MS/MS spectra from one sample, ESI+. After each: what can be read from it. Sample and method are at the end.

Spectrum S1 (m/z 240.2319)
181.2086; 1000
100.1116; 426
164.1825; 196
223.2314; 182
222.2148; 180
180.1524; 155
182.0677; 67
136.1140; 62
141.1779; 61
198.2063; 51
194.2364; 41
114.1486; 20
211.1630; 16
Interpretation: Best ion formula, uncertain: C15H30NO+. This scan alone may not settle the call. Some main peaks are unassigned, so the spectrum may be mixed. RT 80.5 min.

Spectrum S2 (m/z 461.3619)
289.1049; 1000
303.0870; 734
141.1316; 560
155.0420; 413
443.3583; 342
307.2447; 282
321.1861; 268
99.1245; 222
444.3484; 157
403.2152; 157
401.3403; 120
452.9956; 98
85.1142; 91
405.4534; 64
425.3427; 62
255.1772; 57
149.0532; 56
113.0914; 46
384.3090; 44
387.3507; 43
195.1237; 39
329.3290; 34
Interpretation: Best ion formula, uncertain: C29H49O4+. This scan alone may not settle the call. Some main peaks are unassigned, so the spectrum may be mixed. RT 80.6 min.

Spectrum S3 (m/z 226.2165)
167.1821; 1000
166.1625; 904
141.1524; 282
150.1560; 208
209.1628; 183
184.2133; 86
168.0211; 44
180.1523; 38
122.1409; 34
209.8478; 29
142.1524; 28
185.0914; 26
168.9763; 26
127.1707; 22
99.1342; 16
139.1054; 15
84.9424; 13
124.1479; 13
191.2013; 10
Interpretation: Best ion formula, uncertain: C14H28NO+. This scan alone may not settle the call. Some main peaks are unassigned, so the spectrum may be mixed. RT 80.6 min.

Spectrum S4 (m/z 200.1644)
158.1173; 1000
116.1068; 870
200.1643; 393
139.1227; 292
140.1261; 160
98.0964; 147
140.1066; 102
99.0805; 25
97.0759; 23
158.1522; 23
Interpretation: Likely formula C11H21NO2 ([M+H]+, ion C11H22NO2+). RT 80.7 min.
Peaks: 200.1643 C11H22NO2+ (precursor); 158.1173 C8H16NO2+ loss of C3H6; 140.1066 C8H14NO+ loss of C3H8O; 116.1068 C6H14NO+ loss of C5H8O; 98.0964 C6H12N+

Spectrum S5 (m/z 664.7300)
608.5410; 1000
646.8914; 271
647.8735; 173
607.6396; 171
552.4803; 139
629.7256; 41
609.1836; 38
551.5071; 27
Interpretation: Reads as inorganic or metal-containing ion. This scan alone may not settle the call. RT 80.9 min.

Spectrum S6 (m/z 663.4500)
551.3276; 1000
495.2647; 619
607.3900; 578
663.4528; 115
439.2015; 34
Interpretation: Likely Tris(2,4-di-tert-butylphenyl)phosphate, CC(C)(C)c1ccc(OP(=O)(Oc2ccc(C(C)(C)C)cc2C(C)(C)C)Oc2ccc(C(C)(C)C)cc2C(C)(C)C)c(C(C)(C)C)c1 or a close isomer (C42H63O4P, [M+H]+). Likely class: Organic phosphoric acids and derivatives. RT 80.9 min.
Peaks: 663.4528 C42H64O4P+ (precursor); 607.3900 C38H56O4P+ loss of C4H8; 551.3276 C34H48O4P+; 495.2647 C30H40O4P+
Ranked candidates for C42H63O4P [M+H]+: Tris(2,4-di-tert-butylphenyl)phosphate, CC(C)(C)c1ccc(OP(=O)(Oc2ccc(C(C)(C)C)cc2C(C)(C)C)Oc2ccc(C(C)(C)C)cc2C(C)(C)C)c(C(C)(C)C)c1, p=0.49; tris(3,5-ditert-butylphenyl) phosphate, CC(C)(C)c1cc(OP(=O)(Oc2cc(C(C)(C)C)cc(C(C)(C)C)c2)Oc2cc(C(C)(C)C)cc(C(C)(C)C)c2)cc(C(C)(C)C)c1, p=0.04; not listed, p=0.47

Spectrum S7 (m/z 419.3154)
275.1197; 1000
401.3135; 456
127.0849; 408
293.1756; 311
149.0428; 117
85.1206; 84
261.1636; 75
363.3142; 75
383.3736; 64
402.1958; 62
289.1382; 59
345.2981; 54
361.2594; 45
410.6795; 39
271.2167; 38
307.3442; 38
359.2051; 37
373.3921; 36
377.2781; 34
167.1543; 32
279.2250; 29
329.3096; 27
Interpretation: Best ion formula, uncertain: C26H43O4+. This scan alone may not settle the call. Some main peaks are unassigned, so the spectrum may be mixed. RT 80.9 min.

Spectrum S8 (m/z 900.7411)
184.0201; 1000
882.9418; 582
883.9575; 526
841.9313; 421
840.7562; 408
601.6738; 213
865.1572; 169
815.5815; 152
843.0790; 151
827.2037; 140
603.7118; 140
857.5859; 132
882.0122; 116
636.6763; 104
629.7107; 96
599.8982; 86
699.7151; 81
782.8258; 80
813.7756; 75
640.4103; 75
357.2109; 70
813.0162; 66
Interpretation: Best ion formula, uncertain: C52H103NO8P+. This scan alone may not settle the call. RT 81.0 min.

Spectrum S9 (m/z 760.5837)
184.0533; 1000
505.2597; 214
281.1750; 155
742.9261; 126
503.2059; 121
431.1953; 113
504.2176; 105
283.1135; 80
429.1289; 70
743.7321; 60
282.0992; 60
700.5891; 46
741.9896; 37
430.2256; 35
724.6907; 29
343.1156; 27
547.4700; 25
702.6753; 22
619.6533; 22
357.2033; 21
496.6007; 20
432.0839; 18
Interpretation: A weak lead: PC 34:1, C42H82NO8P, [M+H]+. RT 81.1 min.
Peaks: 281.1750 C16H25O4+

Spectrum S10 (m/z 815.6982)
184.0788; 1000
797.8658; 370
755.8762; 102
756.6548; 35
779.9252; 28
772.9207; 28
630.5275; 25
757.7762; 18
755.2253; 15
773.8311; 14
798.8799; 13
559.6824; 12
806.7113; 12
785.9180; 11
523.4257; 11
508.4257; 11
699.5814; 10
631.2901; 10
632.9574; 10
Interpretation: The ion is C47H96N2O6P+. Some main peaks are unassigned, so the spectrum may be mixed. RT 81.1 min.

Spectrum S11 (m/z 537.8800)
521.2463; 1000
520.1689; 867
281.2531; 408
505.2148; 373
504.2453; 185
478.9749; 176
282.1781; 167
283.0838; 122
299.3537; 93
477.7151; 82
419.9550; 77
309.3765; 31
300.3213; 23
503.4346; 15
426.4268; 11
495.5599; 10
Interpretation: Reads as inorganic or metal-containing ion. This scan alone may not settle the call. RT 81.1 min.

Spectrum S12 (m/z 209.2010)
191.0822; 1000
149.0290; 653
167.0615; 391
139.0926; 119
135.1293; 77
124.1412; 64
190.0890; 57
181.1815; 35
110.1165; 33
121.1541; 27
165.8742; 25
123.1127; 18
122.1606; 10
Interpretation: The ion is C13H25N2+. This scan alone may not settle the call. Some main peaks are unassigned, so the spectrum may be mixed. RT 81.2 min.

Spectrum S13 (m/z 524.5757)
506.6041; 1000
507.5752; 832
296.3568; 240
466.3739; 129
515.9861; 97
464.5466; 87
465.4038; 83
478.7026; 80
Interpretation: Best ion formula, uncertain: C35H74NO+. This scan alone may not settle the call. RT 81.4 min.

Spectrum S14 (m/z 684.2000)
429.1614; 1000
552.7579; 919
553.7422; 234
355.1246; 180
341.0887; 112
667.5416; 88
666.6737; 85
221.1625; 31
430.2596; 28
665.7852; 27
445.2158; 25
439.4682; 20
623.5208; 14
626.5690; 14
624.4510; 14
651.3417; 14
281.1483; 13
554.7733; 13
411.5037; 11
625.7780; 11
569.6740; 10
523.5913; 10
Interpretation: Reads as siloxane background ion. This scan alone may not settle the call. RT 81.5 min.

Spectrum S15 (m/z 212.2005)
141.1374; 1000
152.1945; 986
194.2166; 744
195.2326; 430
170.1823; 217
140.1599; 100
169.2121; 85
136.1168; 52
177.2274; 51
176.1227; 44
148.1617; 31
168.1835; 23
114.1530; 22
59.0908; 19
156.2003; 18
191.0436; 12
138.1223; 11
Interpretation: Best ion formula, uncertain: C13H26NO+. This scan alone may not settle the call. Some main peaks are unassigned, so the spectrum may be mixed. RT 81.6 min.

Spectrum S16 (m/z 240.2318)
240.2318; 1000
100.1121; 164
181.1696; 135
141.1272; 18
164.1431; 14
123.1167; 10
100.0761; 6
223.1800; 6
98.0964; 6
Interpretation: Best ion formula, uncertain: C15H30NO+. RT 81.6 min.
Peaks: 240.2318 C15H30NO+ (precursor); 141.1272 C9H17O+ loss of C6H13N; 123.1167 C9H15+; 100.1121 C6H14N+

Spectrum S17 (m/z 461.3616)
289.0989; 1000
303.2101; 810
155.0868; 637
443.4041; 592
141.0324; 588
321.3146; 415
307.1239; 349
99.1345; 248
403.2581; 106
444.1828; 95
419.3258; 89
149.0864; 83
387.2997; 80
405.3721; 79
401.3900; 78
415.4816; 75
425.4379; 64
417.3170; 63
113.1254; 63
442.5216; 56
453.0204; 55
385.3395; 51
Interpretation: The ion is C29H49O4+. This scan alone may not settle the call. Some main peaks are unassigned, so the spectrum may be mixed. RT 81.7 min.

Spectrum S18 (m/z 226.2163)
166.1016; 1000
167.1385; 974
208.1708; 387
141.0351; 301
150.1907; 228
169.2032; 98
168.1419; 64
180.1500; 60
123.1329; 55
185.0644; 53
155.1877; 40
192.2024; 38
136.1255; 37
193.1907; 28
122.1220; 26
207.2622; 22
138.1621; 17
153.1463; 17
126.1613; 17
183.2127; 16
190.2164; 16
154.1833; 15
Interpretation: Best ion formula, uncertain: C14H28NO+. This scan alone may not settle the call. Some main peaks are unassigned, so the spectrum may be mixed. RT 81.7 min.

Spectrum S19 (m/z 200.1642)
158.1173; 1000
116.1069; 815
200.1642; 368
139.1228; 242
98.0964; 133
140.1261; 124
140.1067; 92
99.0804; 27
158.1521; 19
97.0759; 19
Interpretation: Likely formula C11H21NO2 ([M+H]+, ion C11H22NO2+). RT 81.8 min.
Peaks: 200.1642 C11H22NO2+ (precursor); 158.1173 C8H16NO2+ loss of C3H6; 140.1067 C8H14NO+ loss of C3H8O; 116.1069 C6H14NO+ loss of C5H8O; 98.0964 C6H12N+

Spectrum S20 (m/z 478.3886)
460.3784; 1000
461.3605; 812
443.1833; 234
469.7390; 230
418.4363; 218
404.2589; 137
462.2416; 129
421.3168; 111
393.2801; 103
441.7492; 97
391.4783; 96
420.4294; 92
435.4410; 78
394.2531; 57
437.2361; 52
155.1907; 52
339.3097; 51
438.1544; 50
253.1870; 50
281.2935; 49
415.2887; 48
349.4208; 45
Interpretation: Best ion formula, uncertain: C29H52NO4+. RT 81.9 min.
Peaks: 461.3605 C29H49O4+ loss of NH3; 460.3784 C29H50NO3+ loss of H2O

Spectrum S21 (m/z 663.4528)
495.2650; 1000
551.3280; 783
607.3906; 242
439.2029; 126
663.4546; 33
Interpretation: Likely Tris(2,4-di-tert-butylphenyl)phosphate, CC(C)(C)c1ccc(OP(=O)(Oc2ccc(C(C)(C)C)cc2C(C)(C)C)Oc2ccc(C(C)(C)C)cc2C(C)(C)C)c(C(C)(C)C)c1 or a close isomer (C42H63O4P, [M+H]+). Likely class: Organic phosphoric acids and derivatives. RT 81.9 min.
Peaks: 663.4546 C42H64O4P+ (precursor); 607.3906 C38H56O4P+ loss of C4H8; 551.3280 C34H48O4P+; 495.2650 C30H40O4P+; 439.2029 C26H32O4P+
Ranked candidates for C42H63O4P [M+H]+: Tris(2,4-di-tert-butylphenyl)phosphate, CC(C)(C)c1ccc(OP(=O)(Oc2ccc(C(C)(C)C)cc2C(C)(C)C)Oc2ccc(C(C)(C)C)cc2C(C)(C)C)c(C(C)(C)C)c1, p=0.49; tris(3,5-ditert-butylphenyl) phosphate, CC(C)(C)c1cc(OP(=O)(Oc2cc(C(C)(C)C)cc(C(C)(C)C)c2)Oc2cc(C(C)(C)C)cc(C(C)(C)C)c2)cc(C(C)(C)C)c1, p=0.04; not listed, p=0.47

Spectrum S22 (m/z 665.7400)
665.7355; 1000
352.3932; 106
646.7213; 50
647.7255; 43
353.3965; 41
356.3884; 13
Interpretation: Reads as inorganic or metal-containing ion. This scan alone may not settle the call. RT 82.0 min.

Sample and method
Species: Homo sapiens
MS platform: LTQ Orbitrap Velos
Time: 24 h
Material: primary lung fibroblasts
Treatment: icMERS-CoV infection
Method: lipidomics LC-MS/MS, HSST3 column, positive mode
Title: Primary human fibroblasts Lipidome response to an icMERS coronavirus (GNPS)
